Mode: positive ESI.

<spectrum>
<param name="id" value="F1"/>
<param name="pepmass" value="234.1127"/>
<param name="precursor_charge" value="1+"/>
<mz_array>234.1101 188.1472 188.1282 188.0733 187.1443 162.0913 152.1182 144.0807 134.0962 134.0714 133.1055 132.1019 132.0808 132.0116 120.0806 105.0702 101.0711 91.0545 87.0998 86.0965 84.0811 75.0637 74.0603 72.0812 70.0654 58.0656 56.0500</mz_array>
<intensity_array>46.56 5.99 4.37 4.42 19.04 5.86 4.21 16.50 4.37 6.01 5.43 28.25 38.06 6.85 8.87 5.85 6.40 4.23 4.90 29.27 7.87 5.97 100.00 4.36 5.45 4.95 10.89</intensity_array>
<ion>"C13H16NO3+ (precursor)" "" "" "" "" "C10H12NO+" "" "C10H10N+" "C9H12N+" "" "" "" "C9H10N+" "" "C8H10N+" "C8H9+" "" "C7H7+" "" "C5H12N+" "C5H10N+" "" "C3H8NO+" "C4H10N+" "C4H8N+" "C3H8N+" "C3H6N+"</ion>
</spectrum>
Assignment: Best ion formula, uncertain: C13H16NO3+. Estimated probability 0.52. Eluted at 0.5 min.

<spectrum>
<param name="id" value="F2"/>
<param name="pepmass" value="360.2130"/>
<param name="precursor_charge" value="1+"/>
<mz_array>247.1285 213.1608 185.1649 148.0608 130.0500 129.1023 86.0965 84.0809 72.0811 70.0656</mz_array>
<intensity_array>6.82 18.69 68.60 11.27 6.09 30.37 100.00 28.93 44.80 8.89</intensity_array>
<ion>"C10H19N2O5+" "" "C10H21N2O+" "C5H10NO4+" "C5H8NO3+" "C6H13N2O+" "C5H12N+" "C5H10N+" "C4H10N+" "C4H8N+"</ion>
</spectrum>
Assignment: Tentatively Ile-Val-Glu, CCC(C)C(N)C(=O)NC(C(=O)NC(CCC(=O)O)C(=O)O)C(C)C or a related isomer (C16H29N3O6, [M+H]+). Likely class: Polypeptides. Estimated probability 0.51. Eluted at 0.6 min.
Candidates for C16H29N3O6 [M+H]+, with the chance of each: 0.18 Leu-Val-Glu, CC(C)CC(N)C(=O)NC(C(=O)NC(CCC(=O)O)C(=O)O)C(C)C | 0.09 Ile-Val-Glu, CCC(C)C(N)C(=O)NC(C(=O)NC(CCC(=O)O)C(=O)O)C(C)C | 0.04 Val-Leu-Glu, CC(C)CC(NC(=O)C(N)C(C)C)C(=O)NC(CCC(=O)O)C(=O)O | 0.69 not listed

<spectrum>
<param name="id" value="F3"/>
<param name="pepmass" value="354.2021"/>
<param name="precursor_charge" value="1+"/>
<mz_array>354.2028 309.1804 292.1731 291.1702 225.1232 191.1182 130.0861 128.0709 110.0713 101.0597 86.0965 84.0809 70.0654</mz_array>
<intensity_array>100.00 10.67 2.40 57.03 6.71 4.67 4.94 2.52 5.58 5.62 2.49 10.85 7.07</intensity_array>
<ion>"C17H28N3O5+ (precursor)" "C16H25N2O4+" "" "C16H23N2O3+" "C11H17N2O3+" "C11H15N2O+" "C6H12NO2+" "C6H10NO2+" "C5H8N3+" "C5H9O2+" "C5H12N+" "C5H10N+" "C4H8N+"</ion>
</spectrum>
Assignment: Best ion formula, uncertain: C17H28N3O5+. Estimated probability 0.64. Eluted at 0.5 min.

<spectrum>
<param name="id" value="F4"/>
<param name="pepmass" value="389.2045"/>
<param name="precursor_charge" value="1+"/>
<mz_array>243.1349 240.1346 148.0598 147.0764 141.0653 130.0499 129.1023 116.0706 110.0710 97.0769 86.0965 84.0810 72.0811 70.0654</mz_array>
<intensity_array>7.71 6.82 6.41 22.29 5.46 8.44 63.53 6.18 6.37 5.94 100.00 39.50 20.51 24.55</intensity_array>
<ion>"C11H19N2O4+" "C11H18N3O3+" "C5H10NO4+" "C5H11N2O3+" "C6H9N2O2+" "C5H8NO3+" "C6H13N2O+" "C5H10NO2+" "C5H8N3+" "C5H9N2+" "C5H12N+" "C5H10N+" "C4H10N+" "C4H8N+"</ion>
</spectrum>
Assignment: Best ion formula, uncertain: C16H29N4O7+. Estimated probability 0.61. Eluted at 0.6 min.

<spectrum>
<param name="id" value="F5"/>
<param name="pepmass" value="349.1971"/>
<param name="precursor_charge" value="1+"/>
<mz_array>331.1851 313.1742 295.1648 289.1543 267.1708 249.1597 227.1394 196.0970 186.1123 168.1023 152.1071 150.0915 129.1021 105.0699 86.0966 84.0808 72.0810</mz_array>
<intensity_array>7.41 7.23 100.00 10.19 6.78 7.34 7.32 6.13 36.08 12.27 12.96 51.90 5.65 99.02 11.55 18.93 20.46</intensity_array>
<ion>"" "" "C15H23N2O4+" "" "C14H23N2O3+" "C14H21N2O2+" "C11H19N2O3+" "" "C9H16NO3+" "C9H14NO2+" "C9H14NO+" "C9H12NO+" "C6H13N2O+" "C8H9+" "C5H12N+" "C5H10N+" "C4H10N+"</ion>
</spectrum>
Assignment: Ion C15H29N2O7+, likely [M+H]+ of C15H28N2O7; structure open. Likely class: Carboxylic acids and derivatives. Estimated probability 0.90. Eluted at 0.5 min.

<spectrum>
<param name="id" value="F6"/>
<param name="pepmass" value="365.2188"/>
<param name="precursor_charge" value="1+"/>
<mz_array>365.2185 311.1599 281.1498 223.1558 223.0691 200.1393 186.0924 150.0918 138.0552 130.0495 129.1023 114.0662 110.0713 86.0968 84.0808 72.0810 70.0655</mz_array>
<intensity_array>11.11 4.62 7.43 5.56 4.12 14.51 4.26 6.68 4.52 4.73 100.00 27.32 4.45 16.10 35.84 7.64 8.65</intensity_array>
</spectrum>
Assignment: Low-mass fragments fit 150.0918 C9H12NO+, 129.1023 C6H13N2O+, 114.0662 C4H8N3O+, 86.0968 C5H12N+, 84.0808 C5H10N+, 72.0810 C4H10N+, 70.0655 C4H8N+. Eluted at 0.6 min.

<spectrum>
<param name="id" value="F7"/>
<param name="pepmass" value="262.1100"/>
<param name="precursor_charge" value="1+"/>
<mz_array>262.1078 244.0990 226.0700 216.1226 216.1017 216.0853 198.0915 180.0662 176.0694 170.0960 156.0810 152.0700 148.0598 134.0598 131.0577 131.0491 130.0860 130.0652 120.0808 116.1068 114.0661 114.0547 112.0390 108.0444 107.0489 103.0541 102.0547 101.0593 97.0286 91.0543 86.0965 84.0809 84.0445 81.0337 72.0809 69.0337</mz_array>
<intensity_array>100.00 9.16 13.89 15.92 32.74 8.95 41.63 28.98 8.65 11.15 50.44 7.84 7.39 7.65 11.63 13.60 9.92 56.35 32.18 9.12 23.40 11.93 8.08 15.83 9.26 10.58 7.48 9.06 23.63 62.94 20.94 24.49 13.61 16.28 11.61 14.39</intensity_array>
<ion>"C14H16NO4+ (precursor)" "" "" "" "C13H14NO2+" "" "C13H12NO+" "C9H10NO3+" "" "C12H12N+" "C11H10N+" "C8H10NO2+" "C5H10NO4+" "C8H8NO+" "" "C9H7O+" "C6H12NO2+" "C9H8N+" "C8H10N+" "" "" "C5H8NO2+" "C5H6NO2+" "C6H6NO+" "C7H7O+" "C8H7+" "C4H8NO2+" "C5H9O2+" "C5H5O2+" "C7H7+" "" "C5H10N+" "C4H6NO+" "C5H5O+" "C4H10N+" "C4H5O+"</ion>
</spectrum>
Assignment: Best ion formula, uncertain: C14H16NO4+. Estimated probability 0.79. Eluted at 0.5 min.

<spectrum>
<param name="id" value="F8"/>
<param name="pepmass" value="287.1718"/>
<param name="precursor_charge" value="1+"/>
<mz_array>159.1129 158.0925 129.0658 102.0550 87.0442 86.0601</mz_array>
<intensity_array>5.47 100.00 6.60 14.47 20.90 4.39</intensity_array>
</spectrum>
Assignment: Low-mass fragments fit 159.1129 C7H15N2O2+, 158.0925 C6H12N3O2+, 129.0658 C5H9N2O2+, 102.0550 C4H8NO2+, 87.0442 C4H7O2+. Eluted at 0.6 min.

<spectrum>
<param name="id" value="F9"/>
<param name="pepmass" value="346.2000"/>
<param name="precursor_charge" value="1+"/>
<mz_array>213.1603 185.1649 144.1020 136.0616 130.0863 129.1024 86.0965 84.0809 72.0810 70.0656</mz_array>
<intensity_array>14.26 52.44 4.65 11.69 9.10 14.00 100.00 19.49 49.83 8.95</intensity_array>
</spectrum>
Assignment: Low-mass fragments fit 136.0616 C5H6N5+, 130.0863 C6H12NO2+, 129.1024 C6H13N2O+, 86.0965 C5H12N+, 84.0809 C5H10N+, 72.0810 C4H10N+, 70.0656 C4H8N+. Eluted at 0.5 min.

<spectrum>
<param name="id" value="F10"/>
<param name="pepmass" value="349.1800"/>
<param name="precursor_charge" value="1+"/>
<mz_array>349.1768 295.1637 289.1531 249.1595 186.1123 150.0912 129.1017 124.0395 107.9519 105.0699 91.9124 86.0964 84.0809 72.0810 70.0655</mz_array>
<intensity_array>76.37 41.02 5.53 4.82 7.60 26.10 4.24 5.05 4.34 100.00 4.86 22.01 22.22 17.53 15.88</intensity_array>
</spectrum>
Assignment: Low-mass fragments fit 150.0912 C9H12NO+, 124.0395 C6H6NO2+, 105.0699 C8H9+, 86.0964 C5H12N+, 84.0809 C5H10N+, 72.0810 C4H10N+, 70.0655 C4H8N+. Eluted at 0.6 min.

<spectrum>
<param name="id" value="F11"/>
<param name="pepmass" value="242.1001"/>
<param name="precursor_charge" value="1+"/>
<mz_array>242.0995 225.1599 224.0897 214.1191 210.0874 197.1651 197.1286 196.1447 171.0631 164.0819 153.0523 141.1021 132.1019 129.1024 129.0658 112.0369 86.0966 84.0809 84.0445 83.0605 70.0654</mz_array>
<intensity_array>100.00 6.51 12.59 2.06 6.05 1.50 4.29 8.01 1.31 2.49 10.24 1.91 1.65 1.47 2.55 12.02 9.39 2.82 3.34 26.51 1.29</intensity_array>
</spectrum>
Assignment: [M+Na]+ of C9H17NO5, probably pantothenic acid, CC(C)(CO)C(O)C(=O)NCCC(=O)O. Eluted at 0.5 min.

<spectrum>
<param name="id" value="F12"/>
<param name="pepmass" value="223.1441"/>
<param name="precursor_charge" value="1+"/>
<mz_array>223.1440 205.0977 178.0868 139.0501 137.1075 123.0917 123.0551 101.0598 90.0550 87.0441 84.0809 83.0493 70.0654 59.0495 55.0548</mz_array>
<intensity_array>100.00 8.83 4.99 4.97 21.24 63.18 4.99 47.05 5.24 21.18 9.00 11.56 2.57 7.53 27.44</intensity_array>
<ion>"C12H19N2O2+ (precursor)" "" "C10H12NO2+" "C6H7N2O2+" "C8H13N2+" "C7H11N2+" "C6H7N2O+" "C5H9O2+" "C3H8NO2+" "C4H7O2+" "C5H10N+" "C5H7O+" "C4H8N+" "C3H7O+" "C4H7+"</ion>
</spectrum>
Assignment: Best ion formula, uncertain: C12H19N2O2+. A better scan would help confirm this. Estimated probability 0.82. Eluted at 0.5 min.

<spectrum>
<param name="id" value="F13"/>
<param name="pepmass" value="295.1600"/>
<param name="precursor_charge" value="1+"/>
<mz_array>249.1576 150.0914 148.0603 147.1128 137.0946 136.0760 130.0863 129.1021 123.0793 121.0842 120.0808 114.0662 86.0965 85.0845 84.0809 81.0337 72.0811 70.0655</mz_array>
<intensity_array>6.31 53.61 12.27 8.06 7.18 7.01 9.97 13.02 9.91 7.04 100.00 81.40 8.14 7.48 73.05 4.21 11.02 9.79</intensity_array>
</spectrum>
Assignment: Low-mass fragments fit 150.0914 C9H12NO+, 147.1128 C6H15N2O2+, 136.0760 C8H10NO+, 130.0863 C6H12NO2+, 129.1021 C6H13N2O+, 120.0808 C8H10N+, 114.0662 C4H8N3O+, 86.0965 C5H12N+, 84.0809 C5H10N+, 72.0811 C4H10N+, 70.0655 C4H8N+. Candidate ion formulas, none certain: C10H23N4O6+ 0.14. Eluted at 0.5 min.

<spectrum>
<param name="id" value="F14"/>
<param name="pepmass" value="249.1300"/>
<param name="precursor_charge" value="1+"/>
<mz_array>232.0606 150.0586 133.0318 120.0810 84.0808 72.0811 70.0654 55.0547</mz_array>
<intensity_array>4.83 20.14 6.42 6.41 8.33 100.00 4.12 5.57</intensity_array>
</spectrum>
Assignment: Low-mass fragments fit 55.0547 C4H7+. Eluted at 0.5 min.

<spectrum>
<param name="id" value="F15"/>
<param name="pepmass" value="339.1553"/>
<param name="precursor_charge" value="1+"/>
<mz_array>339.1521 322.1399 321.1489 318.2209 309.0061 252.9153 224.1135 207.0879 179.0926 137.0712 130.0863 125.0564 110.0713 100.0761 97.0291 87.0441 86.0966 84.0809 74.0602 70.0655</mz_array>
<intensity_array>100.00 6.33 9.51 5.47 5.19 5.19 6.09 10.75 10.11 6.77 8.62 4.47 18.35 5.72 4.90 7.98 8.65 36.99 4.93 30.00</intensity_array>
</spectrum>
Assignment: Low-mass fragments fit 137.0712 C7H9N2O+, 130.0863 C6H12NO2+, 110.0713 C5H8N3+, 100.0761 C5H10NO+, 87.0441 C4H7O2+, 86.0966 C5H12N+, 84.0809 C5H10N+, 74.0602 C3H8NO+, 70.0655 C4H8N+. Eluted at 0.6 min.

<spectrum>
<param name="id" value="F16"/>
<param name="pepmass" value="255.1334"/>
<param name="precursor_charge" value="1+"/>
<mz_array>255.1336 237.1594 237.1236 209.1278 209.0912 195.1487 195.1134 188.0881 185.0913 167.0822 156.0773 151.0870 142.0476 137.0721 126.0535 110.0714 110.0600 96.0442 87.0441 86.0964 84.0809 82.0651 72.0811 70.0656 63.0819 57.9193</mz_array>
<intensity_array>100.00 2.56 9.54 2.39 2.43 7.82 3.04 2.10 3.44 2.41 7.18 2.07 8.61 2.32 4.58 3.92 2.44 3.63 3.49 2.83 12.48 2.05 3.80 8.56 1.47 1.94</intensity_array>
<ion>"C12H19N2O4+ (precursor)" "" "C12H17N2O3+" "C11H17N2O2+" "C10H13N2O3+" "" "C10H15N2O2+" "" "C8H13N2O3+" "C8H11N2O2+" "" "C8H11N2O+" "" "" "" "" "C6H8NO+" "C5H6NO+" "C4H7O2+" "C5H12N+" "C5H10N+" "C5H8N+" "C4H10N+" "C4H8N+" "" ""</ion>
</spectrum>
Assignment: Best ion formula, uncertain: C12H19N2O4+. Estimated probability 0.80. Eluted at 0.6 min.

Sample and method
Organism or sample type: Mus musculus
Instrument: Q Exactive
Preparation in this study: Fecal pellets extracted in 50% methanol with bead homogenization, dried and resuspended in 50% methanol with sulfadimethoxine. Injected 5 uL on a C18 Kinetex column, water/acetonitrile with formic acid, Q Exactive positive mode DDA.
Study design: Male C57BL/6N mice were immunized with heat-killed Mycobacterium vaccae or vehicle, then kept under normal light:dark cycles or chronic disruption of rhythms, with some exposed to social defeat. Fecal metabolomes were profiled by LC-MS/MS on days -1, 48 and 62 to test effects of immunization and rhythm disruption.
Strain: C57BL/6N
Social defeat: SHC
Time: day 48
Latitude and longitude as deposited: 40.10 N, 107.25 W
Method: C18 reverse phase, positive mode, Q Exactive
Setting: chronic disruption of rhythms
Material: feces
Treatment: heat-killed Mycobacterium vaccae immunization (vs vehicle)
Study: ONR Primary - Stool
